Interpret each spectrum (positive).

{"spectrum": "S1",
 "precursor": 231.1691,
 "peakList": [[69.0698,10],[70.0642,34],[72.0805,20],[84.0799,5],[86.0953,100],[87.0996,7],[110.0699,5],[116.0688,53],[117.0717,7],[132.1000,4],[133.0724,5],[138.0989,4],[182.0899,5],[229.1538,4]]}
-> [M+H]+ of C11H22N2O3; a weak lead is H-Ile-Val-OH, CCC(C)C(N)C(=O)NC(C(=O)O)C(C)C or something close to it. Likely class: Carboxylic acids and derivatives. Eluted at 0.9 min.
Assigned peaks: 69.0698 C5H9+; 70.0642 C4H8N+; 72.0805 C4H10N+; 84.0799 C5H10N+; 86.0953 C5H12N+; 116.0688 C5H10NO2+; 132.1000 C6H14NO2+ loss of C5H9NO
Chance of each structure for C11H22N2O3 [M+H]+: H-Ile-Val-OH, CCC(C)C(N)C(=O)NC(C(=O)O)C(C)C 11%; Leucylvaline, CC(C)CC(N)C(=O)NC(C(=O)O)C(C)C 9%; other 80%

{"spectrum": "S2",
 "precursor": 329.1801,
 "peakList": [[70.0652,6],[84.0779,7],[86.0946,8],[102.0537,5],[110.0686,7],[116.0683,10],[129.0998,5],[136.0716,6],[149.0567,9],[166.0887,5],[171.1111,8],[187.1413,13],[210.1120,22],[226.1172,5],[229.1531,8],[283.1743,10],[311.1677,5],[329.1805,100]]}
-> Neutral losses: H2O to 311.1677, CH2O2 to 283.1743. Small ions: 116.0683 C5H10NO2+, 102.0537 C4H8NO2+, 86.0946 C5H12N+, 70.0652 C4H8N+. Tentative formulas, best first: C14H25N4O5+ 0.14. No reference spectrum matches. Eluted at 1.5 min.

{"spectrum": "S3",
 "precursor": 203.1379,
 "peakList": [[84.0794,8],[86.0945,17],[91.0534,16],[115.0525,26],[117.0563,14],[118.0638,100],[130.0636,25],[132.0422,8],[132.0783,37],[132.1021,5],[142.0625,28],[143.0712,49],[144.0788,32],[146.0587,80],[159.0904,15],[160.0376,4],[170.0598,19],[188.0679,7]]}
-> [M+H]+ of C9H18N2O3; a weak lead is Ala-Leu, CC(C)CC(NC(=O)C(C)N)C(=O)O or something close to it. Eluted at 1.1 min.

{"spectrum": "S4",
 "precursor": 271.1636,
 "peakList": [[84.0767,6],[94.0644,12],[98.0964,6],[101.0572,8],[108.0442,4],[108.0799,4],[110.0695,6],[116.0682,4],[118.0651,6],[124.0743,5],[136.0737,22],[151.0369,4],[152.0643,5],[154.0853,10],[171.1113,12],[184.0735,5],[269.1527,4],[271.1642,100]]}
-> C13H23N2O4+; most likely C13H22N2O4 as [M+H]+. No structure assigned. Eluted at 1.7 min.
Assigned peaks: 94.0644 C6H8N+; 98.0964 C6H12N+; 108.0442 C6H6NO+; 108.0799 C7H10N+; 116.0682 C5H10NO2+; 118.0651 C8H8N+; 124.0743 C7H10NO+; 136.0737 C8H10NO+; 154.0853 C8H12NO2+; 171.1113 C8H15N2O2+; 271.1642 precursor
Chance of each structure for C13H22N2O4 [M+H]+: O=C(O)CCCCN=CCC=NCCCCC(=O)O (in silico) 10%; other 90%

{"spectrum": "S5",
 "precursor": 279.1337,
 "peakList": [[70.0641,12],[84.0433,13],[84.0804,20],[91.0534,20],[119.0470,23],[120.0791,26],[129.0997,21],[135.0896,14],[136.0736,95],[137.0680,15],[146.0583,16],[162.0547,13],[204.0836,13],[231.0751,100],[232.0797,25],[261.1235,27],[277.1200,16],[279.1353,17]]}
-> C14H19N2O4+; most likely C14H18N2O4 as [M+H]+. No structure assigned. A better scan would help confirm this. Eluted at 0.7 min.
Assigned peaks: 70.0641 C4H8N+; 84.0433 C4H6NO+; 84.0804 C5H10N+; 91.0534 C7H7+; 119.0470 C8H7O+; 120.0791 C8H10N+; 129.0997 C6H13N2O+; 135.0896 C8H11N2+; 136.0736 C8H10NO+; 146.0583 C9H8NO+; 231.0751 C12H11N2O3+ loss of C2H8O

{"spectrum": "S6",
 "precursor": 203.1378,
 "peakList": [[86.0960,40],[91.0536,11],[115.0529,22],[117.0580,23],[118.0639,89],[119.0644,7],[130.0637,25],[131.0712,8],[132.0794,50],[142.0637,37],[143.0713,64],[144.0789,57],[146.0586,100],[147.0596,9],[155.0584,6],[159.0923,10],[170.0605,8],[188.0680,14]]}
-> Composition C9H19N2O3+; not identified further. Eluted at 1.2 min.

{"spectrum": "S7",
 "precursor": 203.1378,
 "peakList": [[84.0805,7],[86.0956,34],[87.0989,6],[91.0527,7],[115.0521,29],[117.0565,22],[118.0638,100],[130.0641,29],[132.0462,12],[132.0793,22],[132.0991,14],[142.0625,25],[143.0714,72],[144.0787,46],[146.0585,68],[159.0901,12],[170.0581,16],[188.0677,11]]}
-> [M+H]+ of C9H18N2O3; a weak lead is Ala-Leu, CC(C)CC(NC(=O)C(C)N)C(=O)O or something close to it. Eluted at 1.1 min.

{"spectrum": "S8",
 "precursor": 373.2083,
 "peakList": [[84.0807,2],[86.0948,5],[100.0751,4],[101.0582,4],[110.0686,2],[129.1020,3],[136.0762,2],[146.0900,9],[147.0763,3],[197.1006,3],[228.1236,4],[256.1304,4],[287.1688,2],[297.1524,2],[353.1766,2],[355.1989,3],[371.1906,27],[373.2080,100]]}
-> Small ions: 146.0900 C5H12N3O2+, 129.1020 C6H13N2O+, 86.0948 C5H12N+, 84.0807 C5H10N+. Tentative formulas, best first: C16H29N4O6+ 0.12. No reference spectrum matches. Eluted at 1.4 min.

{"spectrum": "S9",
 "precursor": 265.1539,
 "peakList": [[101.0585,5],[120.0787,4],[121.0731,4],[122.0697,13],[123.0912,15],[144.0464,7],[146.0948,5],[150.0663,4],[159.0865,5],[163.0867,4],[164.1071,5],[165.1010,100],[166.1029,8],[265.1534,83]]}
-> Best ion formula, uncertain: C14H21N2O3+. This spectrum alone may not be enough to confirm it. Eluted at 0.7 min.
Assigned peaks: 101.0585 C5H9O2+; 120.0787 C8H10N+; 123.0912 C7H11N2+; 146.0948 C10H12N+; 165.1010 C9H13N2O+; 265.1534 precursor
Chance of each structure for C14H20N2O3 [M+H]+: Valylphenylalanine, CC(C)C(N)C(=O)NC(Cc1ccccc1)C(=O)O 11%; other 89%

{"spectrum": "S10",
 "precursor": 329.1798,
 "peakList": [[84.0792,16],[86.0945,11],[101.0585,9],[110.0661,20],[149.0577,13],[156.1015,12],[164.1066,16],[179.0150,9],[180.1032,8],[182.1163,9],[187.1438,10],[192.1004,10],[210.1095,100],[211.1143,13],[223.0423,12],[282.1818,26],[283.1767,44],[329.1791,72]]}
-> Small ions: 164.1066 C10H14NO+, 156.1015 C8H14NO2+, 86.0945 C5H12N+, 84.0792 C5H10N+. No formula scored well. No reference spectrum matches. Eluted at 1.4 min.

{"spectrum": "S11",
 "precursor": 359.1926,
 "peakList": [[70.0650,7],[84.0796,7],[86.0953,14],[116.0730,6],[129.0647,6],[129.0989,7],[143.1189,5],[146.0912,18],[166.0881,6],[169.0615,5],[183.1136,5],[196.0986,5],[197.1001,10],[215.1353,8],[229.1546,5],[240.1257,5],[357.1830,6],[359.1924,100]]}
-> Small ions: 86.0953 C5H12N+, 84.0796 C5H10N+, 70.0650 C4H8N+. No formula scored well. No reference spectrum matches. Eluted at 1.6 min.

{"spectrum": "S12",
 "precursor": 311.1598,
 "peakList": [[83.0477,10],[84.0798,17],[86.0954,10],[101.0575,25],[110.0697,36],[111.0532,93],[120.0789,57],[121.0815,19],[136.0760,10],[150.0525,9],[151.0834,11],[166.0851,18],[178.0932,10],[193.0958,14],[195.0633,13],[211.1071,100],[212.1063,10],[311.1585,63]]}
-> Best ion formula, uncertain: C15H23N2O5+. This spectrum alone may not be enough to confirm it. Eluted at 1.0 min.
Assigned peaks: 83.0477 C5H7O+; 84.0798 C5H10N+; 86.0954 C5H12N+; 101.0575 C5H9O2+; 111.0532 C5H7N2O+; 120.0789 C8H10N+; 150.0525 C8H8NO2+; 166.0851 C9H12NO2+; 193.0958 C10H13N2O2+; 195.0633 C10H11O4+; 211.1071 C10H15N2O3+; 212.1063 C14H14NO+ loss of CH9NO4; 311.1585 precursor

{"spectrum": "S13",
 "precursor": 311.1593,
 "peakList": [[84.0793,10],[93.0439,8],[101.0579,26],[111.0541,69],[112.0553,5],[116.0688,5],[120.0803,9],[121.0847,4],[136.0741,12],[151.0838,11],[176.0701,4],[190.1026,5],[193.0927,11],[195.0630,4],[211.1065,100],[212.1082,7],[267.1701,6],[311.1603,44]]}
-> Best ion formula, uncertain: C15H23N2O5+. This spectrum alone may not be enough to confirm it. Eluted at 1.0 min.
Assigned peaks: 84.0793 C5H10N+; 93.0439 C5H5N2+; 101.0579 C5H9O2+; 111.0541 C5H7N2O+; 116.0688 C5H10NO2+; 120.0803 C8H10N+; 136.0741 C8H10NO+; 151.0838 C8H11N2O+; 176.0701 C10H10NO2+; 195.0630 C10H11O4+; 211.1065 C10H15N2O3+; 311.1603 precursor

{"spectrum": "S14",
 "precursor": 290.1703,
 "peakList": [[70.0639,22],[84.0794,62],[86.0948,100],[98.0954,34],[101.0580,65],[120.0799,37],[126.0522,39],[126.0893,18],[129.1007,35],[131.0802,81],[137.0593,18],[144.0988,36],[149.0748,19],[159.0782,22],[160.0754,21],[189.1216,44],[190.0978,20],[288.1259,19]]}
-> Best ion formula, uncertain: C12H24N3O5+. Eluted at 0.8 min.
Assigned peaks: 70.0639 C4H8N+; 84.0794 C5H10N+; 86.0948 C5H12N+; 98.0954 C6H12N+; 101.0580 C5H9O2+; 120.0799 C8H10N+; 126.0893 C7H12NO+; 129.1007 C6H13N2O+; 131.0802 C5H11N2O2+; 137.0593 C8H9O2+; 159.0782 C11H11O+; 189.1216 C8H17N2O3+
Chance of each structure for C12H23N3O5 [M+H]+: Thr-Gly-Leu, CC(C)CC(NC(=O)CNC(=O)C(N)C(C)O)C(=O)O 14%; Ser-Ala-Ile, CCC(C)C(NC(=O)C(C)NC(=O)C(N)CO)C(=O)O 7%; Ser-Ala-Leu, CC(C)CC(NC(=O)C(C)NC(=O)C(N)CO)C(=O)O 6%; Leu-Ala-Ser, CC(C)CC(N)C(=O)NC(C)C(=O)NC(CO)C(=O)O 5%; other 68%

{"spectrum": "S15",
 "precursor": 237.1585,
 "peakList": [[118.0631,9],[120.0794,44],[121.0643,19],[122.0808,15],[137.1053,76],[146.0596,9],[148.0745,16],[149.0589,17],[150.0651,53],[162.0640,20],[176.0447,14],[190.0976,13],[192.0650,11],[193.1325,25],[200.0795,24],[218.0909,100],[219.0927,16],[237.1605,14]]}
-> Best ion formula, uncertain: C13H21N2O2+. This spectrum alone may not be enough to confirm it. Eluted at 0.9 min.
Assigned peaks: 118.0631 C8H8N+; 120.0794 C8H10N+; 121.0643 C8H9O+; 137.1053 C8H13N2+; 148.0745 C9H10NO+ loss of C4H11NO; 149.0589 C9H9O2+ loss of C4H12N2; 150.0651 C9H10O2+•; 190.0976 C12H14O2+•; 193.1325 C11H17N2O+ loss of C2H4O

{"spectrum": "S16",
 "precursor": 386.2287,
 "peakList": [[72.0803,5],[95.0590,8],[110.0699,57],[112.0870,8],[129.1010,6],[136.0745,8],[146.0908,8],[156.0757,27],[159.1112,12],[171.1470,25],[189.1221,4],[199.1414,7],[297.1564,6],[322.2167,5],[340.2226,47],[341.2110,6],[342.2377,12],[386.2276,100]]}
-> Best ion formula, uncertain: C18H32N3O6+. A better scan would help confirm this. Eluted at 1.7 min.
Assigned peaks: 72.0803 C4H10N+; 95.0590 C5H7N2+; 110.0699 C5H8N3+; 129.1010 C6H13N2O+; 136.0745 C8H10NO+; 146.0908 C5H12N3O2+; 156.0757 C6H10N3O2+; 159.1112 C7H15N2O2+; 171.1470 C9H19N2O+; 189.1221 C8H17N2O3+; 199.1414 C10H19N2O2+; 297.1564 C18H21N2O2+ loss of H11NO4; 342.2377 C17H32N3O4+ loss of CO2; 386.2276 precursor

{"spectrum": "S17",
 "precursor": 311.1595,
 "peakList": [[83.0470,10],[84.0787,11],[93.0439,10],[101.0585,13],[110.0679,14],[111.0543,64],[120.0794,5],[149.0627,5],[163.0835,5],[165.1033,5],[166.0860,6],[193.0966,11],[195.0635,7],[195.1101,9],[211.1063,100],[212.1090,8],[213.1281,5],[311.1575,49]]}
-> Best ion formula, uncertain: C15H23N2O5+. This spectrum alone may not be enough to confirm it. Eluted at 1.0 min.
Assigned peaks: 83.0470 C5H7O+; 84.0787 C5H10N+; 93.0439 C5H5N2+; 101.0585 C5H9O2+; 111.0543 C5H7N2O+; 120.0794 C8H10N+; 193.0966 C10H13N2O2+; 195.0635 C10H11O4+; 195.1101 C10H15N2O2+; 211.1063 C10H15N2O3+

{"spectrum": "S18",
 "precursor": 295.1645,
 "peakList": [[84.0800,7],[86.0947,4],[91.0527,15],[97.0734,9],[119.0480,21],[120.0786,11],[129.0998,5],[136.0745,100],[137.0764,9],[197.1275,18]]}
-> [M+H]+ of C15H22N2O4; probably H-Tyr-Leu-OH, CC(C)CC(NC(=O)C(N)Cc1ccc(O)cc1)C(=O)O or a near isomer. Likely class: Carboxylic acids and derivatives. Eluted at 1.3 min.
Assigned peaks: 84.0800 C5H10N+; 86.0947 C5H12N+; 91.0527 C7H7+; 119.0480 C8H7O+; 120.0786 C8H10N+; 129.0998 C6H13N2O+; 136.0745 C8H10NO+; 197.1275 C10H17N2O2+ loss of C5H6O2

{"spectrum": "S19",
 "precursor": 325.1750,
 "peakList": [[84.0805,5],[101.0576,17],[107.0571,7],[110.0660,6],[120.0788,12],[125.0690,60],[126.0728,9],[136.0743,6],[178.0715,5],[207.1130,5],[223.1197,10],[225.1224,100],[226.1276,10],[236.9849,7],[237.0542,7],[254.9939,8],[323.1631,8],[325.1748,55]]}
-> Tentative formulas, best first: C16H25N2O5+ 0.78. The first would be C16H24N2O5 as [M+H]+. Under C16H25N2O5+: peaks explained: 225.1224 C11H17N2O3+, 223.1197 C15H15N2+, 136.0743 C8H10NO+, 125.0690 C6H9N2O+, 120.0788 C8H10N+, 101.0576 C5H9O2+, 84.0805 C5H10N+. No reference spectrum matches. Eluted at 1.2 min.

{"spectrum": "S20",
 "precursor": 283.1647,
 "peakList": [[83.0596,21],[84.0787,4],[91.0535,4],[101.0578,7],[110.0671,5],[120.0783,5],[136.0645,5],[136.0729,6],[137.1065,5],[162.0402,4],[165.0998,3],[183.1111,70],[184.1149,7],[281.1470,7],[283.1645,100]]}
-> Best ion formula, uncertain: C14H23N2O4+. A better scan would help confirm this. Eluted at 0.9 min.
Assigned peaks: 83.0596 C4H7N2+; 84.0787 C5H10N+; 91.0535 C7H7+; 101.0578 C5H9O2+; 120.0783 C8H10N+; 137.1065 C8H13N2+; 165.0998 C9H13N2O+; 183.1111 C9H15N2O2+; 283.1645 precursor

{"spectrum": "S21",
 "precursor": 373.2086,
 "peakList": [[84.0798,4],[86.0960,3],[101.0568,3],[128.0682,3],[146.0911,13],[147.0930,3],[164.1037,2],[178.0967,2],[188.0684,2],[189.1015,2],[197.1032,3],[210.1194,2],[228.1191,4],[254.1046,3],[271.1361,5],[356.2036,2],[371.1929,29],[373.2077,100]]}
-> Small ions: 86.0960 C5H12N+, 84.0798 C5H10N+. Tentative formulas, best first: C14H34N2O7P+ 0.36. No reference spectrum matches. Eluted at 1.4 min.

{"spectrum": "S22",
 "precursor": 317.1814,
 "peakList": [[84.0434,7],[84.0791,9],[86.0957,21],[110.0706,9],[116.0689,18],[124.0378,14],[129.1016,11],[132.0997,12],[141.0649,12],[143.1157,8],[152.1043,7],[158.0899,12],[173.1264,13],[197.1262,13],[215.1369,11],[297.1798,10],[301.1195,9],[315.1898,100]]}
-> C13H25N4O5+; most likely C13H24N4O5 as [M+H]+. No structure assigned. A better scan would help confirm this. Eluted at 0.8 min.
Assigned peaks: 84.0434 C4H6NO+; 84.0791 C5H10N+; 86.0957 C5H12N+; 110.0706 C5H8N3+; 116.0689 C5H10NO2+; 124.0378 C6H6NO2+; 129.1016 C6H13N2O+; 132.0997 C6H14NO2+; 141.0649 C6H9N2O2+; 143.1157 C7H15N2O+; 158.0899 C6H12N3O2+; 173.1264 C8H17N2O2+; 197.1262 C10H17N2O2+; 215.1369 C10H19N2O3+

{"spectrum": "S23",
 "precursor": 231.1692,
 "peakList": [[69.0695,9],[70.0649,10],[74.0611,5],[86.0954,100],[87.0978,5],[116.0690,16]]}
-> [M+H]+ of C11H22N2O3; a weak lead is H-Ile-Val-OH, CCC(C)C(N)C(=O)NC(C(=O)O)C(C)C or something close to it. Likely class: Carboxylic acids and derivatives. Eluted at 0.7 min.
Assigned peaks: 69.0695 C5H9+; 70.0649 C4H8N+; 86.0954 C5H12N+; 116.0690 C5H10NO2+
Chance of each structure for C11H22N2O3 [M+H]+: H-Ile-Val-OH, CCC(C)C(N)C(=O)NC(C(=O)O)C(C)C 11%; Leucylvaline, CC(C)CC(N)C(=O)NC(C(=O)O)C(C)C 9%; other 80%

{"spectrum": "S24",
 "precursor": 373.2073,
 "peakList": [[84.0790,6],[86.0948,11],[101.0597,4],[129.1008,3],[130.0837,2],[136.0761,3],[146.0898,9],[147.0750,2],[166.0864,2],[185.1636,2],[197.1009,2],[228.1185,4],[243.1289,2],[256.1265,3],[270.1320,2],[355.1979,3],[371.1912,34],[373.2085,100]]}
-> Small ions: 146.0898 C5H12N3O2+, 101.0597 C5H9O2+, 86.0948 C5H12N+, 84.0790 C5H10N+. Tentative formulas, best first: C16H29N4O6+ 0.28. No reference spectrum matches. Eluted at 1.4 min.

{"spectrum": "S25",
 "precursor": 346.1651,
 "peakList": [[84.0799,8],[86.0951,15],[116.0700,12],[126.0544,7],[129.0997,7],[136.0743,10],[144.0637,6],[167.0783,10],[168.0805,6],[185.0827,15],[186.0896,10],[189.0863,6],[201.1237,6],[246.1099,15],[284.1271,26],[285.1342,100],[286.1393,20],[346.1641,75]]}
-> Small ions: 144.0637 C6H10NO3+, 126.0544 C6H8NO2+, 116.0700 C5H10NO2+, 86.0951 C5H12N+, 84.0799 C5H10N+. No formula scored well. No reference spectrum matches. Eluted at 1.0 min.

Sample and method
Source: Homo sapiens
Mass spectrometer: maXis
Run details: method: positive polarity, maXis Q-TOF; material: homogenized human fecal material
Data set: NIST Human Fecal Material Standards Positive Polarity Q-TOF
